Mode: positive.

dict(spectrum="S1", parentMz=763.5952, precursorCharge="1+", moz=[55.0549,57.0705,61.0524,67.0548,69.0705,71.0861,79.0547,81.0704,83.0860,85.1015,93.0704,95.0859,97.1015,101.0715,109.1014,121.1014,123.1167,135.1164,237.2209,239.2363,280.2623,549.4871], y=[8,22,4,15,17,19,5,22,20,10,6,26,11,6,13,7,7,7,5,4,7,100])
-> A weak lead: PE 36:1, C41H80NO8P, [M+NH4]+. Observed at 8.0 min.
Annotated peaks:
55.0549 = C4H7+
57.0705 = C4H9+
67.0548 = C5H7+
69.0705 = C5H9+
71.0861 = C5H11+
79.0547 = C6H7+
81.0704 = C6H9+
83.0860 = C6H11+
85.1015 = C6H13+
93.0704 = C7H9+
95.0859 = C7H11+
97.1015 = C7H13+
101.0715 = C4H9N2O+
109.1014 = C8H13+
121.1014 = C9H13+
123.1167 = C9H15+
135.1164 = C10H15+
237.2209 = C16H29O+
239.2363 = C16H31O+
549.4871 = C35H65O4+

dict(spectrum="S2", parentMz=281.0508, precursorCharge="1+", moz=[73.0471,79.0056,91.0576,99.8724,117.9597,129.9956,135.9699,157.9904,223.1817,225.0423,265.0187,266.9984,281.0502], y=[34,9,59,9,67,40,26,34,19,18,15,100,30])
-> Likely siloxane background ion. This scan alone may not settle the call. Observed at 8.1 min.

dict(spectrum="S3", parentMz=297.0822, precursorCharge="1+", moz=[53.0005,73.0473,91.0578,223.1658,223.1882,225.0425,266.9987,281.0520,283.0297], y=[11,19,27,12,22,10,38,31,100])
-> Reads as iron adduct ion (FeC10H25O4S+). Observed at 8.1 min.

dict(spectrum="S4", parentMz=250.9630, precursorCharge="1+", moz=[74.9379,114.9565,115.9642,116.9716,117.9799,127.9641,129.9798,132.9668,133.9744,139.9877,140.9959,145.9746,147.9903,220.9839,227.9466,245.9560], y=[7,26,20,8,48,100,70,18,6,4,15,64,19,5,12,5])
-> Likely inorganic or metal-containing ion. Observed at 8.2 min.

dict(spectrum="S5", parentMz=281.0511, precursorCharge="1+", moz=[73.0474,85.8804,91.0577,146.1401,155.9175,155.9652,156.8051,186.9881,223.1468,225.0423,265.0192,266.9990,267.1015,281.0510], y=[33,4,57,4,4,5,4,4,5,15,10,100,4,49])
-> Likely siloxane background ion. Observed at 8.5 min.

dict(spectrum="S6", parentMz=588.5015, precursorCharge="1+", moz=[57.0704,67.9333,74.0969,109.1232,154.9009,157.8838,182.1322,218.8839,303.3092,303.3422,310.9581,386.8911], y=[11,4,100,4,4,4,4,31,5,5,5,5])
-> Low-mass fragments fit 74.0969 C4H12N+, 57.0704 C4H9+. Observed at 7.7 min.

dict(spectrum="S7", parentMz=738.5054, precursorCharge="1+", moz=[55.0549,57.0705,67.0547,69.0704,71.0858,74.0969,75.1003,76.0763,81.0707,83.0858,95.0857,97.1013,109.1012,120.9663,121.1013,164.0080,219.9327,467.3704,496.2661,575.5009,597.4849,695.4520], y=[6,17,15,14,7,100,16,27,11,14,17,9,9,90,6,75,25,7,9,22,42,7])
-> Best ion formula, uncertain: C39H74NNaO8P+. Another ion of the same compound would help confirm this. Observed at 8.0 min.
Annotated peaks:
55.0549 = C4H7+
57.0705 = C4H9+
67.0547 = C5H7+
69.0704 = C5H9+
71.0858 = C5H11+
74.0969 = C4H12N+
76.0763 = C3H10NO+
81.0707 = C6H9+
83.0858 = C6H11+
95.0857 = C7H11+
97.1013 = C7H13+
109.1012 = C8H13+
121.1013 = C9H13+
164.0080 = C2H8NNaO4P+
467.3704 = C26H52NaO5+
575.5009 = C35H68NaO4+ (C4H6NO4P lost)
597.4849 = C37H66NaO4+ (C2H8NO4P lost)

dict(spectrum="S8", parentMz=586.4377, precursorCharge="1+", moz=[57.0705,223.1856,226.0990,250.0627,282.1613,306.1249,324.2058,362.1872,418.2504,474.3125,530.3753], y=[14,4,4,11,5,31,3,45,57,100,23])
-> Ion C36H61NO3P+, likely [M+H]+ of C36H60NO3P; structure open. Class: Benzene and substituted derivatives. Observed at 7.4 min.
Annotated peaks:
57.0705 = C4H9+
250.0627 = C12H13NO3P+
306.1249 = C16H21NO3P+
362.1872 = C20H29NO3P+
418.2504 = C24H37NO3P+ (C12H24 lost)
474.3125 = C28H45NO3P+ (C8H16 lost)
530.3753 = C32H53NO3P+ (C4H8 lost)
Candidates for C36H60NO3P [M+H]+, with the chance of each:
CCCCN(CCCC)P(=O)(Oc1ccc(C(C)(C)C)cc1C(C)(C)C)Oc1ccc(C(C)(C)C)cc1C(C)(C)C (in silico), p=0.11
CC(C)(C)c1cc(C(C)(C)C)c(OP(N)(=O)Oc2c(C(C)(C)C)cc(C(C)(C)C)cc2C(C)(C)C)c(C(C)(C)C)c1 (in silico), p=0.03
not listed, p=0.86

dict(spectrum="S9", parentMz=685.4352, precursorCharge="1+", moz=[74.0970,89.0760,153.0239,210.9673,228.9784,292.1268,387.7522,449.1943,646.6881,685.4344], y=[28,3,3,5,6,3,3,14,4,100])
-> Ion formula C42H63NaO4P+; adduct and structure open. Another ion of the same compound would help confirm this. Observed at 8.1 min.

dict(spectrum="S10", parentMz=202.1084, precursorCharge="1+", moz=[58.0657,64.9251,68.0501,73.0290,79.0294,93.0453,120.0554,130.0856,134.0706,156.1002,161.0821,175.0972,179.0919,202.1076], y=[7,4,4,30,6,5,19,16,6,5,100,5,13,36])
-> Ion formula C10H12N5+; adduct and structure open. This scan alone may not settle the call. Observed at 7.8 min.
Annotated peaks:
58.0657 = C3H8N+ (C7H4N4 lost)
68.0501 = C4H6N+ (C6H6N4 lost)
79.0294 = C4H3N2+ (C6H9N3 lost)
93.0453 = C5H5N2+ (C5H7N3 lost)
120.0554 = C6H6N3+ (C4H6N2 lost)
134.0706 = C7H8N3+ (C3H4N2 lost)
161.0821 = C8H9N4+ (C2H3N lost)
175.0972 = C9H11N4+ (HCN lost)
202.1076 = C10H12N5+ precursor

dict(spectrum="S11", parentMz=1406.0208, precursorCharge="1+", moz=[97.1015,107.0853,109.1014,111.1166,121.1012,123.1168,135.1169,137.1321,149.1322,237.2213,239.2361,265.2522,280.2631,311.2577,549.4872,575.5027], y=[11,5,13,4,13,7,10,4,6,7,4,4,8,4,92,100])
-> Low-mass fragments fit 149.1322 C11H17+, 135.1169 C10H15+, 123.1168 C9H15+, 121.1012 C9H13+, 109.1014 C8H13+, 97.1015 C7H13+. Observed at 8.1 min.

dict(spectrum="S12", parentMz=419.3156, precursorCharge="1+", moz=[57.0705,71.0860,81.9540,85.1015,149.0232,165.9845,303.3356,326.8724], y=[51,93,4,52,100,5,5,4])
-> Ion C26H43O4+, likely [M+H]+ of C26H42O4; structure open. Class: Benzene and substituted derivatives. Observed at 8.4 min.
Annotated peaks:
57.0705 = C4H9+
71.0860 = C5H11+
85.1015 = C6H13+
149.0232 = C8H5O3+
Candidates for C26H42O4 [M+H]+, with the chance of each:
Diisononyl phthalate, CC(C)CCCCCCOC(=O)c1ccccc1C(=O)OCCCCCCC(C)C, p=0.30
Bis(3,5,5-trimethylhexyl) phthalate, CC(CCOC(=O)c1ccccc1C(=O)OCCC(C)CC(C)(C)C)CC(C)(C)C, p=0.05
bis(2,4-dimethylheptyl) benzene-1,2-dicarboxylate, CCCC(C)CC(C)COC(=O)c1ccccc1C(=O)OCC(C)CC(C)CCC, p=0.03
not listed, p=0.62

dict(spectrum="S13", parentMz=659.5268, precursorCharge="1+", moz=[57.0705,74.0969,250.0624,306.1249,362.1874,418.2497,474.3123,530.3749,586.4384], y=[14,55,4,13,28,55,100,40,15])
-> Low-mass fragments fit 74.0969 C4H12N+. Candidate ion formulas, none certain: C40H72N2O3P+ 0.17. Observed at 7.3 min.

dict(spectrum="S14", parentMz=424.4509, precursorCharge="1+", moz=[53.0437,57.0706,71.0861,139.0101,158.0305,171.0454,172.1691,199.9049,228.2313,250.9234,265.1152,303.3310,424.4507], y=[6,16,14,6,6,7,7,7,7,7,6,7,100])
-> Best ion formula, uncertain: C28H58NO+. Observed at 7.7 min.

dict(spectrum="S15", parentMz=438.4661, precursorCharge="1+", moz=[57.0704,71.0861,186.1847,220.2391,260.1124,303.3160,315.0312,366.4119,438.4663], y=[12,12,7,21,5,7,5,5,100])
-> Ion formula C29H60NO+; adduct and structure open. This scan alone may not settle the call. Observed at 8.0 min.

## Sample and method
Source: Pseudomonas donghuensis
Instrument: Q Exactive HF
Strain: SVBP6
Project: Pseudomonas donghuensis - fungistatic metabolite - Kinetic profile
MassIVE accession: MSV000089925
